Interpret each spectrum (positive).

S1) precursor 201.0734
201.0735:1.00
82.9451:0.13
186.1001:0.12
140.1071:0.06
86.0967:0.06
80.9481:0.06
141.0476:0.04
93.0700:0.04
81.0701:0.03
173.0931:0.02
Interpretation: No formula scored well. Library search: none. Eluted at 41 s.

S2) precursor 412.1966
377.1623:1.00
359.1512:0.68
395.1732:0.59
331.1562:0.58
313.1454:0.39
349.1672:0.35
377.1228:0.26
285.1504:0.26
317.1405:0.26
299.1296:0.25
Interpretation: Composition C20H30NO8+; not identified further. This scan alone may not settle the call. Eluted at 317 s.

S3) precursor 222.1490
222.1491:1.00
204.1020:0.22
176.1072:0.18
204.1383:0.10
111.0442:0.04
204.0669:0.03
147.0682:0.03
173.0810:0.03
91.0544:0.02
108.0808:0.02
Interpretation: Best ion formula, uncertain: C13H20NO2+. Estimated probability 0.89. Eluted at 124 s.
Fragment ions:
- 222.1491: C13H20NO2+ (precursor)
- 204.1383: C13H18NO+ loss of H2O
- 176.1072: C11H14NO+ loss of C2H6O
- 147.0682: C9H9NO+•
- 111.0442: C6H7O2+
- 108.0808: C7H10N+
- 91.0544: C7H7+

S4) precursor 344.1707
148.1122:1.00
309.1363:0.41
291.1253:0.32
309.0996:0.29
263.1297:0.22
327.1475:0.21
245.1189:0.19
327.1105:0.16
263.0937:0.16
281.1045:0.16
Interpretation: Fragments with one fitting formula: 148.1122 C10H14N+. No formula scored well. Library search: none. Eluted at 240 s.

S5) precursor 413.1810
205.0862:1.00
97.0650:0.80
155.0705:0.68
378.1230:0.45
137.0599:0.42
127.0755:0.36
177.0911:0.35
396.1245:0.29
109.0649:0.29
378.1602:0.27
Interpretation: Ion C20H29O9+, likely [M+H]+ of C20H28O9; structure open. Estimated probability 0.83. Eluted at 221 s.
Fragment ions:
- 205.0862: C12H13O3+
- 177.0911: C11H13O2+
- 155.0705: C8H11O3+
- 137.0599: C8H9O2+
- 127.0755: C7H11O2+
- 109.0649: C7H9O+
- 97.0650: C6H9O+

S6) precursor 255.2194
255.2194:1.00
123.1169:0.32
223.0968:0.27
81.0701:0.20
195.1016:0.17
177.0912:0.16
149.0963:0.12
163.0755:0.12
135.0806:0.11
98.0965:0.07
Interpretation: Fragments with one fitting formula: 98.0965 C6H12N+. No formula scored well. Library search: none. Eluted at 336 s.

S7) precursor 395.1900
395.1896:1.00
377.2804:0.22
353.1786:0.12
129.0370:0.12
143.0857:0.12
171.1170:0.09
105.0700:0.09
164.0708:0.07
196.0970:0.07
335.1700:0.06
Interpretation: Mass differences fit C2H2O to 353.1786, C2H4O2 to 335.1700. Fragments with one fitting formula: 171.1170 C13H15+, 143.0857 C11H11+, 105.0700 C8H9+. No formula scored well. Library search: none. Eluted at 354 s.

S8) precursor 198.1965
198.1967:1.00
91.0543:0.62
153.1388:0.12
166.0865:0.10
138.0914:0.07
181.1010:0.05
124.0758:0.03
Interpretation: Mass differences fit C2H7N to 153.1388. Fragments with one fitting formula: 153.1388 C9H17N2+. Ranked ion formulas (unconfirmed): C11H24N3+ (48% of fragment height). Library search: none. Eluted at 255 s.

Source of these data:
Source given for the study: Ocean Environmental Samples
MS platform: Q Exactive
Run details: method: Q Exactive LC-MS
Data set: 220420 PlumesBlooms EnvMetabOrbi
